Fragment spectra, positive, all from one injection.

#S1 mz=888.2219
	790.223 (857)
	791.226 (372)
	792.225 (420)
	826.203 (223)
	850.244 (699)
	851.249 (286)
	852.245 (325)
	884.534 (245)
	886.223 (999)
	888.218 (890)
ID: Precursor loses HCl to 852.245. Observed at 2.1 min.

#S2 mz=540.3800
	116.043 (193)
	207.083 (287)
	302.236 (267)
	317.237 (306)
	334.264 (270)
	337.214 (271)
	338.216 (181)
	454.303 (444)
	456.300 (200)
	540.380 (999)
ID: Unassigned. Observed at 3.4 min.

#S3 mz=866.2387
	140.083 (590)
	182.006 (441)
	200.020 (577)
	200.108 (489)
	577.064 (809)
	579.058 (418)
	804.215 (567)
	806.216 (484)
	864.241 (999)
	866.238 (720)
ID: Precursor loses C2H4O2 to 806.216. Observed at 2.1 min.

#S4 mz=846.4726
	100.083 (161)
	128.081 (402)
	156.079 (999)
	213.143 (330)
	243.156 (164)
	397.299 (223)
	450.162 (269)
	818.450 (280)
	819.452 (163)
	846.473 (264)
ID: Fragments with one fitting formula: 128.081 C5H10N3O+. Observed at 2.4 min.

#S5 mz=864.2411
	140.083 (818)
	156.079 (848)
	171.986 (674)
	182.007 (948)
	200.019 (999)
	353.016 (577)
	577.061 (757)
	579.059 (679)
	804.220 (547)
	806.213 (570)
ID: Precursor loses C2H4O2 to 804.220. Observed at 2.0 min.

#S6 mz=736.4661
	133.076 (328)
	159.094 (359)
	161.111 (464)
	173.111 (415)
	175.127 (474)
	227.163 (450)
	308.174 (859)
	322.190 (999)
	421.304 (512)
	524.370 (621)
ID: Fragments with one fitting formula: 133.076 C8H9N2+. Observed at 2.8 min.

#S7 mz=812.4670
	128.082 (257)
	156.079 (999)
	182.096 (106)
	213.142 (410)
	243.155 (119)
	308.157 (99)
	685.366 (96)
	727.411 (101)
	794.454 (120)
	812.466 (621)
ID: Precursor loses H2O to 794.454. Fragments with one fitting formula: 128.082 C5H10N3O+. Observed at 3.2 min.

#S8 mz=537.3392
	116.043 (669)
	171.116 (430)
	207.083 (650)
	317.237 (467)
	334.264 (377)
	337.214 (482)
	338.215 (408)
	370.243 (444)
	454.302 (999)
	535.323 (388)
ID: No confident match or formula. Observed at 3.4 min.

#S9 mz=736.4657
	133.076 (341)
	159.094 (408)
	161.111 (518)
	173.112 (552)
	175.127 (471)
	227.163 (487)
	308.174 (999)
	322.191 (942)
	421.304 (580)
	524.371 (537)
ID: Fragments with one fitting formula: 133.076 C8H9N2+. Observed at 2.8 min.

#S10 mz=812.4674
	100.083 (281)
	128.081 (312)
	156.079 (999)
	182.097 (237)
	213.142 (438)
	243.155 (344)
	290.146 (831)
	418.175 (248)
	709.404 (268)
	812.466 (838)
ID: Fragments with one fitting formula: 128.081 C5H10N3O+. Observed at 2.0 min.

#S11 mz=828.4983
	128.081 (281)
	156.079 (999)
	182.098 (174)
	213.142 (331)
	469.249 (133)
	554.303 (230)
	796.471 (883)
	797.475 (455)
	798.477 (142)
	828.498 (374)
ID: Precursor loses CH4O to 796.471. Fragments with one fitting formula: 128.081 C5H10N3O+. Observed at 2.5 min.

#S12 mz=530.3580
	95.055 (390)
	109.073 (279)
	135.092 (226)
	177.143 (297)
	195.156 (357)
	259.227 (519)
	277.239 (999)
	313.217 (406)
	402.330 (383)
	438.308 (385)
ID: Fragments with one fitting formula: 135.092 C8H11N2+. Observed at 3.6 min.

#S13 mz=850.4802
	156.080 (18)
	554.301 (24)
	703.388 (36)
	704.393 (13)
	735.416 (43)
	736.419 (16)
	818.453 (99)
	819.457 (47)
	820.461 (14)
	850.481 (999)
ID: Precursor loses CH4O to 818.453. Observed at 2.5 min.

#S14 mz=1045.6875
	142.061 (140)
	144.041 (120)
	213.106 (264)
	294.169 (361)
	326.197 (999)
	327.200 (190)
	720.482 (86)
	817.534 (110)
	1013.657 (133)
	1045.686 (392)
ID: Precursor loses CH4O to 1013.657. Fragments with one fitting formula: 142.061 C5H8N3O2+. Observed at 3.6 min.

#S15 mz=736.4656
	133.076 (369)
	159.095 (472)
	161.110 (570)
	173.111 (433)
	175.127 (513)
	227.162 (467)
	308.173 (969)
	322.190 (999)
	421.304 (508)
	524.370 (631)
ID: Fragments with one fitting formula: 133.076 C8H9N2+. Observed at 2.9 min.

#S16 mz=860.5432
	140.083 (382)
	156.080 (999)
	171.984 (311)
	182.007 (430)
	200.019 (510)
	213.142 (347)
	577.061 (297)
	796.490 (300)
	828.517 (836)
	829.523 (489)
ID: Precursor loses CH4O to 828.517. Observed at 2.0 min.

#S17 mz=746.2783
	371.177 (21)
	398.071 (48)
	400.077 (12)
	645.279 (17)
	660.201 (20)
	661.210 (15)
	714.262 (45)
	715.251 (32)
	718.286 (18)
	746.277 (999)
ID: Unassigned. Observed at 3.2 min.

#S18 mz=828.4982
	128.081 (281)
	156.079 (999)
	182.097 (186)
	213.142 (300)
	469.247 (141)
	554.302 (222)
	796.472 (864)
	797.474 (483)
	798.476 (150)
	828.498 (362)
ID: Precursor loses CH4O to 796.472. Fragments with one fitting formula: 128.081 C5H10N3O+. Observed at 2.5 min.

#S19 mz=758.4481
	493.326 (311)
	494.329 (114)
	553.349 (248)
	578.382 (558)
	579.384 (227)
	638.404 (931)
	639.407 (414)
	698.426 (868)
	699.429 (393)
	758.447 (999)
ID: Precursor loses C2H4O2 to 698.426, C6H12O6 to 578.382. Observed at 2.8 min.

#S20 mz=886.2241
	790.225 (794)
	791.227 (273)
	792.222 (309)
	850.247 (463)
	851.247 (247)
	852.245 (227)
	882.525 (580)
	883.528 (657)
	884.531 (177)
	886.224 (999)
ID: Precursor loses HCl to 850.247. Observed at 2.0 min.

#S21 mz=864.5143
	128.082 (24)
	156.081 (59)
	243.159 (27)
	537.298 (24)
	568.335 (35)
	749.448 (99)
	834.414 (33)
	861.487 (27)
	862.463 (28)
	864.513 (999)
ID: Fragments with one fitting formula: 156.081 C11H10N+, 128.082 C5H10N3O+. Observed at 2.7 min.

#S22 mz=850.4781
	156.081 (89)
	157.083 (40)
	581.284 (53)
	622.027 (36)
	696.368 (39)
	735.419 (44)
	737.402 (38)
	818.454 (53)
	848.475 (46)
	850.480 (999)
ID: [M+Na]+ of C44H69N5O8S; a weak lead is Apratoxin S9, CCC(C)C1C(=O)N2CCCC2C(=O)OC(C(C)(C)C)CC(C)CC(O)C(C)C2=NC(CCC(=O)NC(Cc3ccc(OC)cc3)C(=O)N(C)C(C)C(=O)N1C)CS2 or something close to it. Observed at 2.2 min.
Peak assignments: 737.402 = C39H60N3NaO7S+•
Possible structures for C44H69N5O8S [M+Na]+ (probability): Apratoxin S9, CCC(C)C1C(=O)N2CCCC2C(=O)OC(C(C)(C)C)CC(C)CC(O)C(C)C2=NC(CCC(=O)NC(Cc3ccc(OC)cc3)C(=O)N(C)C(C)C(=O)N1C)CS2: 0.54; other: 0.46

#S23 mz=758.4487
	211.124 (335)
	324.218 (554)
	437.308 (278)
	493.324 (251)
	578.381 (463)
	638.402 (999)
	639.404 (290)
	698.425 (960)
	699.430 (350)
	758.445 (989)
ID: Precursor loses C2H4O2 to 698.425. Observed at 2.5 min.

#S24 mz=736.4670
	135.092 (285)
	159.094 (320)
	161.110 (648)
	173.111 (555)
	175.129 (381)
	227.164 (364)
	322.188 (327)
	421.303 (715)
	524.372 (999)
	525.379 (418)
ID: Fragments with one fitting formula: 135.092 C8H11N2+. Observed at 2.3 min.

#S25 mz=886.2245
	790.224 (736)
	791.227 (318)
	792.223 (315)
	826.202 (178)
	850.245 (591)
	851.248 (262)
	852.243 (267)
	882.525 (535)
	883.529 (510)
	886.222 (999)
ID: Precursor loses HCl to 850.245, C2H4O2 to 826.202. Observed at 2.0 min.

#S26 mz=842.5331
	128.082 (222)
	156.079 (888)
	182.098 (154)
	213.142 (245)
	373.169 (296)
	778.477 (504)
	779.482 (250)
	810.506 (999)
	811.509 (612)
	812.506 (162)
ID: Precursor loses CH4O to 810.506. Fragments with one fitting formula: 128.082 C5H10N3O+. Observed at 2.6 min.

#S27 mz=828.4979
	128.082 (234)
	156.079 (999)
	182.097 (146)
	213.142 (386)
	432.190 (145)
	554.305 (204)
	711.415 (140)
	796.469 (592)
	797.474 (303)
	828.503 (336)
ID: Precursor loses CH4O to 796.469. Fragments with one fitting formula: 128.082 C5H10N3O+. Observed at 2.2 min.

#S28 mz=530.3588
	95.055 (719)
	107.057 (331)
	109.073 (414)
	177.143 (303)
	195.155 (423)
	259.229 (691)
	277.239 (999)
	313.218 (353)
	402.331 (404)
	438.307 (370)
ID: Unassigned. Observed at 3.6 min.

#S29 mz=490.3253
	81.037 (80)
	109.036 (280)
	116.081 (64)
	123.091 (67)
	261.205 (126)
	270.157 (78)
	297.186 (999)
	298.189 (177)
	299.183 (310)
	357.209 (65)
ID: Fragments with one fitting formula: 123.091 C7H11N2+. Observed at 2.7 min.

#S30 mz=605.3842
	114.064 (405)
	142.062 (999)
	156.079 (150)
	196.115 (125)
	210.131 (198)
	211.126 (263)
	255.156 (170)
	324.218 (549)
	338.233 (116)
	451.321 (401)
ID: No annotation. Observed at 3.4 min.

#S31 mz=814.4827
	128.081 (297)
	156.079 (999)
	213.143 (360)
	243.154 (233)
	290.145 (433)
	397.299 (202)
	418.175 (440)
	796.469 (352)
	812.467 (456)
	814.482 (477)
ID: Precursor loses H2O to 796.469. Fragments with one fitting formula: 128.081 C5H10N3O+. Observed at 1.9 min.

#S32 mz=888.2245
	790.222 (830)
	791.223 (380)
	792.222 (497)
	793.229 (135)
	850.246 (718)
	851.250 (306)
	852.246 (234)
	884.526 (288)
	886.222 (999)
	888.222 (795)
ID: Precursor loses HCl to 852.246. Observed at 2.2 min.

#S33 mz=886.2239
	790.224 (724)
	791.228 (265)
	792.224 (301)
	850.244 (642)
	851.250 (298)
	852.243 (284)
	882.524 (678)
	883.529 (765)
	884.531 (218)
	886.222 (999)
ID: Precursor loses HCl to 850.244. Observed at 2.0 min.

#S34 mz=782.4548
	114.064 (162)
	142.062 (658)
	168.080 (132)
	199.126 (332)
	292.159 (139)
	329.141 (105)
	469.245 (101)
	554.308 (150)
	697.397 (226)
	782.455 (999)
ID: No confident match or formula. Observed at 1.8 min.

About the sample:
Organism: Moorena bouillonii
Instrument: impact HD
Study design: Crude extracts of field-collected -cultured Moorena bouillonii and related Lyngbya cyanobacteria from many tropical sites were profiled by LC-MS/MS for molecular networking. Samples include QC and analysis blanks; sites include shrimp-associated and non-associated collections.
Sample: latitude and longitude as deposited: 13.44 N, 144.64 E; setting: Guam; extract: dichloromethane-methanol (2:1); shrimp association: nonshrimp; material: cyanobacterial biomass
Project: Moorena bouillonii extracts
MassIVE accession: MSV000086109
